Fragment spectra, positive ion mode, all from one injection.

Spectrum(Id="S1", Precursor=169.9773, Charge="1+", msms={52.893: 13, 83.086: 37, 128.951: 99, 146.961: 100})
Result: Reads as inorganic or metal-containing ion. tR 187 s.

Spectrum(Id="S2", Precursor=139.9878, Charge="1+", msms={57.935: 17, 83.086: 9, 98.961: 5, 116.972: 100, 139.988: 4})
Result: Reads as inorganic or metal-containing ion. A better scan would help confirm this. tR 262 s.

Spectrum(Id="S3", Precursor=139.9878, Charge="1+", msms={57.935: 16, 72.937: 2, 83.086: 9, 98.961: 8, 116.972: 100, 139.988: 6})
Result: Reads as inorganic or metal-containing ion. A better scan would help confirm this. tR 293 s.

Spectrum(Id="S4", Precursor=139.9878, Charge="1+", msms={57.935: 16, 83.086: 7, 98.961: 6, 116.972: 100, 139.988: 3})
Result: Reads as inorganic or metal-containing ion. tR 323 s.

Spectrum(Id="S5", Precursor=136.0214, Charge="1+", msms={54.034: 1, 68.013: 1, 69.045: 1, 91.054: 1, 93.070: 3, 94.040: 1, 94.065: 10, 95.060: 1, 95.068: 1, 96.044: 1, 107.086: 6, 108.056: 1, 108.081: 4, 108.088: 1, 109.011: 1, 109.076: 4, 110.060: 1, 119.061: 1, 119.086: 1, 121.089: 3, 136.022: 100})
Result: Tentative composition C7H6NS+. This spectrum alone may not be enough to confirm it. tR 345 s.

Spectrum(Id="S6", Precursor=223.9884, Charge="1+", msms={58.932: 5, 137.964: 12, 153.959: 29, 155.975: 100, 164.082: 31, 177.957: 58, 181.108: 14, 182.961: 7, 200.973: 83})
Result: Reads as inorganic or metal-containing ion. tR 345 s.

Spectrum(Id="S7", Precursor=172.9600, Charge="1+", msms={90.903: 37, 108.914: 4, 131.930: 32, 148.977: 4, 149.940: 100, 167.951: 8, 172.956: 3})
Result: Reads as inorganic or metal-containing ion. tR 347 s.

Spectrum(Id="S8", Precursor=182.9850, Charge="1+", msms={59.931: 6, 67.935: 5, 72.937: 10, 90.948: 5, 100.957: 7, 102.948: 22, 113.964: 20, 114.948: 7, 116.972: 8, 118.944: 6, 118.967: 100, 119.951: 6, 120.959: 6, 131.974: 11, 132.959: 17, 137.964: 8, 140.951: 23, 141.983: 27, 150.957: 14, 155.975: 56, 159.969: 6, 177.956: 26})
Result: Reads as inorganic or metal-containing ion. tR 353 s.

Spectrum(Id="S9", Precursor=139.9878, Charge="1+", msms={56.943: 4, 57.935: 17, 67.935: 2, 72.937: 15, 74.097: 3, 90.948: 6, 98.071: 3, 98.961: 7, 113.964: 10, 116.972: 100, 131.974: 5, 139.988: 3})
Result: Reads as inorganic or metal-containing ion. tR 354 s.

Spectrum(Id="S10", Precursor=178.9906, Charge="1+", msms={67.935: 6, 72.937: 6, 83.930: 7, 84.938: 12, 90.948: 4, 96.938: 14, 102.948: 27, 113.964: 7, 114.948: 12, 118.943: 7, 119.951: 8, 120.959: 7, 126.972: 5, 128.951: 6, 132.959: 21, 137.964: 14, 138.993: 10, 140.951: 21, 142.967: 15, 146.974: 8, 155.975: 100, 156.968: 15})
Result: Reads as inorganic or metal-containing ion. tR 354 s.

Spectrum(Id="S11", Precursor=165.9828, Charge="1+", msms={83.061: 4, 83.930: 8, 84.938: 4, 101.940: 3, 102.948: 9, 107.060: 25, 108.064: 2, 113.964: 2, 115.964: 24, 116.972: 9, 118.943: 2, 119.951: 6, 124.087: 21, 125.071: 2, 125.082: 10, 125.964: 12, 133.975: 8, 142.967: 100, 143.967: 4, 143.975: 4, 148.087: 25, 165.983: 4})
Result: Reads as inorganic or metal-containing ion. tR 354 s.

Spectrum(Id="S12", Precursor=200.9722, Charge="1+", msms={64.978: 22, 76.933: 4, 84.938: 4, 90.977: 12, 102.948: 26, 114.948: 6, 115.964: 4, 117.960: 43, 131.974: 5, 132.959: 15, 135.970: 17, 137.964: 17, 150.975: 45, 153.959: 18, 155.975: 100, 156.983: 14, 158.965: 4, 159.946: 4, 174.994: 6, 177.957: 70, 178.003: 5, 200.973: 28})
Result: Reads as inorganic or metal-containing ion. tR 354 s.

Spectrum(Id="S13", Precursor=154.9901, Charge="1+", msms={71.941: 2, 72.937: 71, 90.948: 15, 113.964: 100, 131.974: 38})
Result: Reads as inorganic or metal-containing ion. tR 356 s.

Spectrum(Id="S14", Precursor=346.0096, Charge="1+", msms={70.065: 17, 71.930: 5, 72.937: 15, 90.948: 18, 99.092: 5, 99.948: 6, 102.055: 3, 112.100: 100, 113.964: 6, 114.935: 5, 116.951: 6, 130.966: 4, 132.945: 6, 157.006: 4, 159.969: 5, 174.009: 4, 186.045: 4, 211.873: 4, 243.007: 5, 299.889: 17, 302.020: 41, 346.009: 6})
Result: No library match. Formula: undetermined. Mass differences fit CO2 to 302.020. tR 356 s.

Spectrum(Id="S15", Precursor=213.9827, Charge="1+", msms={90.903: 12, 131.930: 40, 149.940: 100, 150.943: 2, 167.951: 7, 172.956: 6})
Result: Reads as inorganic or metal-containing ion. tR 357 s.

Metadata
Acquired on: Q Exactive
This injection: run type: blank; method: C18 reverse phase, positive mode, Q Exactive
Data set: ONR Primary - Rat - plasma
Tags: GNPS, ONR, sleep, metabolomics
Accession: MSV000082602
